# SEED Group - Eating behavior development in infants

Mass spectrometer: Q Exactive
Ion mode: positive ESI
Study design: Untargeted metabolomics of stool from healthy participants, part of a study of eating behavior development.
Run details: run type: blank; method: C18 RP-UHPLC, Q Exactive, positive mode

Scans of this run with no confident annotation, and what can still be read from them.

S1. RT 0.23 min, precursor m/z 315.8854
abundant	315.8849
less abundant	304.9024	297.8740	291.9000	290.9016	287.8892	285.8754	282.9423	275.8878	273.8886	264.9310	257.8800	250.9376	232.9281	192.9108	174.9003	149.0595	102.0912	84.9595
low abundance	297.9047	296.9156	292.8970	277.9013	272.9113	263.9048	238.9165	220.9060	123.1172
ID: Reads as inorganic or metal-containing ion. Estimated probability 0.80.

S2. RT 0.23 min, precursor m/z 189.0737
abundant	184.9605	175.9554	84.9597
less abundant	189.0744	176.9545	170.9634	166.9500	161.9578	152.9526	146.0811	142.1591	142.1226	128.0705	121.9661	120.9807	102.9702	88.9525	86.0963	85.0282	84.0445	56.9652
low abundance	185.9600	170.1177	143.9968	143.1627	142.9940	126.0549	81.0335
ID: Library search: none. No confident formula. Fragments with one fitting formula: 85.0282 C4H5O2+, 84.0445 C4H6NO+.

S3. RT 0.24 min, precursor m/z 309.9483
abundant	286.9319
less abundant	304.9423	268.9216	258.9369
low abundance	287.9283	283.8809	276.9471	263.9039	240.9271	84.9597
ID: Reads as inorganic or metal-containing ion. Estimated probability 0.80.

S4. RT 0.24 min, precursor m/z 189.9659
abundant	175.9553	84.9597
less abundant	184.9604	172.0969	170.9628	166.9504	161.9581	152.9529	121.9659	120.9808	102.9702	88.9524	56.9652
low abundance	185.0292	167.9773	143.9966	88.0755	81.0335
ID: Reads as inorganic or metal-containing ion. Estimated probability 0.80.

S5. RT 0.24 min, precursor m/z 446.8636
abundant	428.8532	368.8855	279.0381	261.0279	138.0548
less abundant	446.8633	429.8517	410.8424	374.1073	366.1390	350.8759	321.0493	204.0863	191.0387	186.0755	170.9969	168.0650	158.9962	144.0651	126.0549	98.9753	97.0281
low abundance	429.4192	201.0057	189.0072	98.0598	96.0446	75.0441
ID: Reads as inorganic or metal-containing ion. A better scan would help confirm this. Estimated probability 0.78.

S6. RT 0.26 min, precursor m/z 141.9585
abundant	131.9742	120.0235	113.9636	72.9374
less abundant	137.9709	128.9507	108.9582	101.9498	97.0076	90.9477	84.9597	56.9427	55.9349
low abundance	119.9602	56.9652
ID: Reads as inorganic or metal-containing ion. Estimated probability 0.80.

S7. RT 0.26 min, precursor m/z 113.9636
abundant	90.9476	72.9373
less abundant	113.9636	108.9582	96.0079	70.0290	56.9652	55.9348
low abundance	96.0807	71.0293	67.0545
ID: Likely iron adduct ion: FeC2H4NO+. Estimated probability 0.97.

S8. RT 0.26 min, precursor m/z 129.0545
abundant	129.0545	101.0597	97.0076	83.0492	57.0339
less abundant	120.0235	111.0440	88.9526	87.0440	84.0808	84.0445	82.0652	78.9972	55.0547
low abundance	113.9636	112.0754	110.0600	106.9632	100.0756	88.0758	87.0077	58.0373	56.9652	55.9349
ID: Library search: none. No confident formula. Losses from the precursor: H2O to 111.0440, CO to 101.0597, CH2O2 to 83.0492, C2H2O3 to 55.0547. Fragments with one fitting formula: 111.0440 C6H7O2+, 101.0597 C5H9O2+, 87.0440 C4H7O2+, 87.0077 C3H3O3+, 84.0445 C4H6NO+, 83.0492 C5H7O+, 57.0339 C3H5O+, 55.0547 C4H7+.
